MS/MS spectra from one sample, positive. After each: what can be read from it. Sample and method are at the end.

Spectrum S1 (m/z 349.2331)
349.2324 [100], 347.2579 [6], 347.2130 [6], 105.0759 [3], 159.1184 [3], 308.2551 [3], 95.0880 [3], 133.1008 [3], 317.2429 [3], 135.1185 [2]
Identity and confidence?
No confident formula. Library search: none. Eluted at 6.9 min.

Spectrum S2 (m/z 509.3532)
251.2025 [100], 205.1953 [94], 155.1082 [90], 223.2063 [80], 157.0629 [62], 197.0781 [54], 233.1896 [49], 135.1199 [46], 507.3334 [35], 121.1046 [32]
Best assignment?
Low-mass fragments fit 155.1082 C9H15O2+. No confident formula. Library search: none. Eluted at 7.3 min.

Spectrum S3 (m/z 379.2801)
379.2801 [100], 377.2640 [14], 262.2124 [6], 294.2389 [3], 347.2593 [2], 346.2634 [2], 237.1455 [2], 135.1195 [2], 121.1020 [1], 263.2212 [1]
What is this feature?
Best ion formula, uncertain: C21H40NaO4+. Another ion of the same compound would help confirm this. Eluted at 7.3 min.

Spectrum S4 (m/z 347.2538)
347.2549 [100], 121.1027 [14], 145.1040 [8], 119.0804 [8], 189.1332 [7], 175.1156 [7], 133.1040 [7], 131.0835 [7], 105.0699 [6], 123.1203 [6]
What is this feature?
Best ion formula, uncertain: C20H36NaO3+. Another ion of the same compound would help confirm this. Eluted at 7.5 min.

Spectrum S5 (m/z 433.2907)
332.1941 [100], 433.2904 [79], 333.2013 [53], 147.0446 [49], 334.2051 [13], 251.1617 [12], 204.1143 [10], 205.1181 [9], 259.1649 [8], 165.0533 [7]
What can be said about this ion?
Best ion formula, uncertain: C24H42NaO5+. Possibly formed in the source. Eluted at 7.5 min.
Peaks: 433.2904 C24H42NaO5+ (precursor); 333.2013 C18H30NaO4+ (loss of C6H12O); 259.1649 C15H24NaO2+ (loss of C9H18O3); 205.1181 C11H18NaO2+; 147.0446 C9H7O2+

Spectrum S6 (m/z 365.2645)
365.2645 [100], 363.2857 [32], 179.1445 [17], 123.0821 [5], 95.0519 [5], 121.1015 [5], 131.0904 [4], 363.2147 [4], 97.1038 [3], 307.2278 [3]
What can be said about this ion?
Low-mass fragments fit 123.0821 C8H11O+, 121.1015 C9H13+. No confident formula. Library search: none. Eluted at 7.5 min.

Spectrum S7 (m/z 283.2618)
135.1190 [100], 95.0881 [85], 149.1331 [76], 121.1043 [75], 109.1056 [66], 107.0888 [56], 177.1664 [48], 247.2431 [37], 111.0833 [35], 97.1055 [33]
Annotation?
Composition C18H35O2+; not identified further. Some main peaks are unassigned, so the spectrum may be mixed. Eluted at 7.6 min.

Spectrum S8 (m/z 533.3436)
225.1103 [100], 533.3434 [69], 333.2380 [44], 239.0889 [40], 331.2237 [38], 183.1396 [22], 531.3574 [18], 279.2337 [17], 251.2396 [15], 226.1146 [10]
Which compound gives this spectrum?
C29H50NaO7+; most likely C29H50O7 as [M+Na]+. No structure assigned. A better scan would help confirm this. Eluted at 7.7 min.
Peaks: 533.3434 C29H50NaO7+ (precursor); 279.2337 C18H31O2+; 183.1396 C11H19O2+

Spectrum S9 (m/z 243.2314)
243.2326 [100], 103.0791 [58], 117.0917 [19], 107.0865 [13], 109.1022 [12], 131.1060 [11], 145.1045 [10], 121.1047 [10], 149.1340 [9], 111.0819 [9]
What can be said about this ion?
Composition C15H31O2+; not identified further. Eluted at 7.8 min.

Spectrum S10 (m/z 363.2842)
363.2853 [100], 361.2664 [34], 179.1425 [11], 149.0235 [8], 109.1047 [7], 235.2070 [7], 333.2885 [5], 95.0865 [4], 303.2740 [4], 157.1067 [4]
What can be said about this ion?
Best ion formula, uncertain: C21H40NaO3+. A better scan would help confirm this. Eluted at 7.9 min.

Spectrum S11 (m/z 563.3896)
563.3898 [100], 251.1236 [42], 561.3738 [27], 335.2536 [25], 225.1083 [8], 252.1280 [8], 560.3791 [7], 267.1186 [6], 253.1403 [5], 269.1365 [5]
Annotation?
Candidate ion formulas, none certain: C28H55N2O9+ (score 0.09, explains 91%). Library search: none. Eluted at 8.0 min.

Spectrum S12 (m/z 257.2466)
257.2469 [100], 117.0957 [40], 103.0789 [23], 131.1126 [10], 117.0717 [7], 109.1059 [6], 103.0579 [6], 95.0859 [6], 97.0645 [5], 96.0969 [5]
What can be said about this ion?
Best ion formula, uncertain: C16H33O2+. A better scan would help confirm this. Eluted at 8.0 min.

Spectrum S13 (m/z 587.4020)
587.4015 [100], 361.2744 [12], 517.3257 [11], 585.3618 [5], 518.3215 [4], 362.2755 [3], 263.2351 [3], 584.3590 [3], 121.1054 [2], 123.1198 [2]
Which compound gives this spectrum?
No confident formula. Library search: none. Eluted at 8.1 min.

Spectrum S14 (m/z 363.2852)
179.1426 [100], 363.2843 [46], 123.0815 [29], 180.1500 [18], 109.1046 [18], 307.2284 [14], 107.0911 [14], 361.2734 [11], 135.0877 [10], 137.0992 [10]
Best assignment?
Candidate ion formulas, none certain: C23H39O3+ (score 0.11, explains 45%). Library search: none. Eluted at 8.1 min.

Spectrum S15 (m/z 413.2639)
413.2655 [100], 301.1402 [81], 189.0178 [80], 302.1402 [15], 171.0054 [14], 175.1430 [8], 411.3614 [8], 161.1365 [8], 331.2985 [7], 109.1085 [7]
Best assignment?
[M+Na]+ of C24H38O4; a weak lead is Dioctyl Phthalate, CCCCCCCCOC(=O)c1ccccc1C(=O)OCCCCCCCC or something close to it. Eluted at 8.2 min.

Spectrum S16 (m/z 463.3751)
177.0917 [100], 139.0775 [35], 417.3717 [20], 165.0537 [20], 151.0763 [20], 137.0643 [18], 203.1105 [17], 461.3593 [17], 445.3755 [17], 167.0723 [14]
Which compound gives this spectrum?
Best ion formula, uncertain: C29H51O4+. A better scan would help confirm this. Eluted at 8.6 min.
Peaks: 417.3717 C28H49O2+ (loss of CH2O2); 177.0917 C11H13O2+; 165.0537 C9H9O3+; 151.0763 C9H11O2+
Possible structures for C29H50O4 [M+H]+ (probability): Alpha-Tocospiro A, CC(=O)C1(O)C(C)=C(C)C(=O)C12CCC(C)(CCCC(C)CCCC(C)CCCC(C)C)O2, p=0.21; CC(=O)C12OC(C)(CCCC(C)CCCC(C)CCCC(C)C)CCC1(O)C(=O)C(C)=C2C, p=0.08; other, p=0.71

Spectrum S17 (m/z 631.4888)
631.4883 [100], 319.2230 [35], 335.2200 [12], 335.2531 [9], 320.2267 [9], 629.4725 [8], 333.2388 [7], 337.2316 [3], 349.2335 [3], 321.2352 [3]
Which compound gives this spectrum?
Best ion formula, uncertain: C39H67O6+. A better scan would help confirm this. Eluted at 8.8 min.
Peaks: 631.4883 C39H67O6+ (precursor); 349.2335 C21H33O4+; 335.2200 C20H31O4+; 333.2388 C21H33O3+; 319.2230 C20H31O3+

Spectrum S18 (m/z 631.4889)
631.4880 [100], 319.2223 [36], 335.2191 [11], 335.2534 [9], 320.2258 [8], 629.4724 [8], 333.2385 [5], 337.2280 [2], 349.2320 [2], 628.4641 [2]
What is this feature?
Best ion formula, uncertain: C39H67O6+. A better scan would help confirm this. Eluted at 8.8 min.

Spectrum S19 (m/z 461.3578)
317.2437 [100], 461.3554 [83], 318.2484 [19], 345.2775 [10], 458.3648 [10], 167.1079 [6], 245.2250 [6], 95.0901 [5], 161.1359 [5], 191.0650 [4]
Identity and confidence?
Candidate ion formulas, none certain: C24H49N2O6+ (score 0.20, explains 68%). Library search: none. Eluted at 8.9 min.

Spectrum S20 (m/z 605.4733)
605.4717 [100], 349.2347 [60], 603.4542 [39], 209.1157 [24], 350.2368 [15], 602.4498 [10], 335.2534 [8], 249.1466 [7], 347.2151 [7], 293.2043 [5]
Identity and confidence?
Best ion formula, uncertain: C35H66NaO6+. A better scan would help confirm this. Eluted at 8.9 min.
Peaks: 605.4717 C35H66NaO6+ (precursor); 349.2347 C19H34NaO4+; 347.2151 C19H32NaO4+; 335.2534 C19H36NaO3+

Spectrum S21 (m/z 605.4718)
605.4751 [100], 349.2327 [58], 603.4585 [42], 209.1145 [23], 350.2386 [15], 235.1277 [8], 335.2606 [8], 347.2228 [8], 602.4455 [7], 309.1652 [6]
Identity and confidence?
Best ion formula, uncertain: C35H66NaO6+. A better scan would help confirm this. Eluted at 8.9 min.
Peaks: 605.4751 C35H66NaO6+ (precursor); 349.2327 C19H34NaO4+; 347.2228 C19H32NaO4+; 335.2606 C21H35O3+; 235.1277 C12H20NaO3+

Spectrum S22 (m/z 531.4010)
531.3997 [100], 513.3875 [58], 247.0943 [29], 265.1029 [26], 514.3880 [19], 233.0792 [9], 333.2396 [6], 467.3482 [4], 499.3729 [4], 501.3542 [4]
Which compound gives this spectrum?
Likely vitamin e succinate, Cc1c(C)c2c(c(C)c1OC(=O)CCC(=O)O)CCC(C)(CCCC(C)CCCC(C)CCCC(C)C)O2 or a close isomer (C33H54O5, [M+H]+). Eluted at 9.0 min.
Peaks: 531.3997 C33H55O5+ (precursor); 513.3875 C33H53O4+ (loss of H2O); 501.3542 C31H49O5+ (loss of C2H6); 499.3729 C32H51O4+ (loss of CH4O); 467.3482 C31H47O3+ (loss of C2H8O2); 333.2396 C21H33O3+ (loss of C12H22O2); 247.0943 C14H15O4+; 233.0792 C13H13O4+
Possible structures for C33H54O5 [M+H]+ (probability): vitamin e succinate, Cc1c(C)c2c(c(C)c1OC(=O)CCC(=O)O)CCC(C)(CCCC(C)CCCC(C)CCCC(C)C)O2, p=0.81; other, p=0.19

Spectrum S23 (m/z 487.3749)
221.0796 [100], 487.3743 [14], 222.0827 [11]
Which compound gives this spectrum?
Best ion formula, uncertain: C31H51O4+. A better scan would help confirm this. Eluted at 9.1 min.
Peaks: 487.3743 C31H51O4+ (precursor); 221.0796 C12H13O4+

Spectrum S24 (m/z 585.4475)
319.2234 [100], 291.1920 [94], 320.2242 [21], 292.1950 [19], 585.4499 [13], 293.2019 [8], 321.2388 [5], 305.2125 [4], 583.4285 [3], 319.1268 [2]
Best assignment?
Best ion formula, uncertain: C35H62NaO5+. Another ion of the same compound would help confirm this. Eluted at 9.1 min.

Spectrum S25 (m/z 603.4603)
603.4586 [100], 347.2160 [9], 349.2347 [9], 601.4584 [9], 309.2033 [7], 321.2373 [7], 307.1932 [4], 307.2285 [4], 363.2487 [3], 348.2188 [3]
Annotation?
Best ion formula, uncertain: C35H64NaO6+. Eluted at 9.1 min.
Peaks: 603.4586 C35H64NaO6+ (precursor); 347.2160 C19H32NaO4+; 321.2373 C18H34NaO3+; 307.2285 C19H31O3+; 307.1932 C18H27O4+

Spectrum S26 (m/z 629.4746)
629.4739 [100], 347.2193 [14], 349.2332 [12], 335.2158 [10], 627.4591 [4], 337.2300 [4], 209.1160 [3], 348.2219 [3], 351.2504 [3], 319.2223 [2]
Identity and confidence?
Best ion formula, uncertain: C37H66NaO6+. Eluted at 9.2 min.
Peaks: 629.4739 C37H66NaO6+ (precursor); 335.2158 C18H32NaO4+; 319.2223 C18H32NaO3+

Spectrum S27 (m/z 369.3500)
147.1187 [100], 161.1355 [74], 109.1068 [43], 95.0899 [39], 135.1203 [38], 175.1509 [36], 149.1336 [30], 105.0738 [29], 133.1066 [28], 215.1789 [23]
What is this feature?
Composition C27H45+; not identified further. Some main peaks are unassigned, so the spectrum may be mixed. Eluted at 9.2 min.

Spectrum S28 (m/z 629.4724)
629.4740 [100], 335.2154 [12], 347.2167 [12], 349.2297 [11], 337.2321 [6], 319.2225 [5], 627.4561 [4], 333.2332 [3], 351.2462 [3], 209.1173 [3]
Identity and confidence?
Best ion formula, uncertain: C37H66NaO6+. Eluted at 9.2 min.
Peaks: 629.4740 C37H66NaO6+ (precursor); 351.2462 C19H36NaO4+; 347.2167 C19H32NaO4+; 337.2321 C18H34NaO4+; 335.2154 C18H32NaO4+; 209.1173 C12H17O3+

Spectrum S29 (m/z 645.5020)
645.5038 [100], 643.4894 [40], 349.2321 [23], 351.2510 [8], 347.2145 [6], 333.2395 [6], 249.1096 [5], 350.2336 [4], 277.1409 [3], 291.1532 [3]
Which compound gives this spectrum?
Best ion formula, uncertain: C38H70NaO6+. A better scan would help confirm this. Eluted at 9.3 min.

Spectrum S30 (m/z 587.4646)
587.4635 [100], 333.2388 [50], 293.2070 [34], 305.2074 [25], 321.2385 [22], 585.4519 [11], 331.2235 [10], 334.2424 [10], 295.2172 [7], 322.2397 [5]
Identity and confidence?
C35H64NaO5+; most likely C35H64O5 as [M+Na]+. No structure assigned. Eluted at 9.3 min.
Peaks: 587.4635 C35H64NaO5+ (precursor); 331.2235 C19H32NaO3+; 293.2070 C16H30NaO3+

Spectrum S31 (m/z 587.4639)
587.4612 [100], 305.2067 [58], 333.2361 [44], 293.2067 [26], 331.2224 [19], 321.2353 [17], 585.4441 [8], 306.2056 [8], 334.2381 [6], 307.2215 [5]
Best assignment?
C35H64NaO5+; most likely C35H64O5 as [M+Na]+. No structure assigned. Eluted at 9.4 min.
Peaks: 587.4612 C35H64NaO5+ (precursor); 333.2361 C19H34NaO3+; 331.2224 C19H32NaO3+; 307.2215 C17H32NaO3+; 305.2067 C17H30NaO3+; 293.2067 C16H30NaO3+

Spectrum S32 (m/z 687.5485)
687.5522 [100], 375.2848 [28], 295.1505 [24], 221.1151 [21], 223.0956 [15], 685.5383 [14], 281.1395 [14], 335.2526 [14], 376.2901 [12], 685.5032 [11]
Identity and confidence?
Candidate ion formulas, none certain: C38H75N2O8+ (score 0.08, explains 91%). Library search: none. Eluted at 9.4 min.

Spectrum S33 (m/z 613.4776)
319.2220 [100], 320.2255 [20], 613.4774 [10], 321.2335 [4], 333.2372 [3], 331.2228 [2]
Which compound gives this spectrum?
Best ion formula, uncertain: C37H66NaO5+. A better scan would help confirm this. Eluted at 9.4 min.
Peaks: 613.4774 C37H66NaO5+ (precursor); 319.2220 C18H32NaO3+

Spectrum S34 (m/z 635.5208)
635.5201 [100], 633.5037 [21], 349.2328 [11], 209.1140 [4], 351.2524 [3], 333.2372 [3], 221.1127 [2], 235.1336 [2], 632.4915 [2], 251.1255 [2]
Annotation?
Best ion formula, uncertain: C39H71O6+. Another ion of the same compound would help confirm this. Eluted at 9.4 min.

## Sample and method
Source given for the study: animalia
Mass spectrometer: maXis
Preparation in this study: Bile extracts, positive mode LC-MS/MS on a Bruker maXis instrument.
Material: bile
Method: positive mode LC-MS/MS, maXis
Title: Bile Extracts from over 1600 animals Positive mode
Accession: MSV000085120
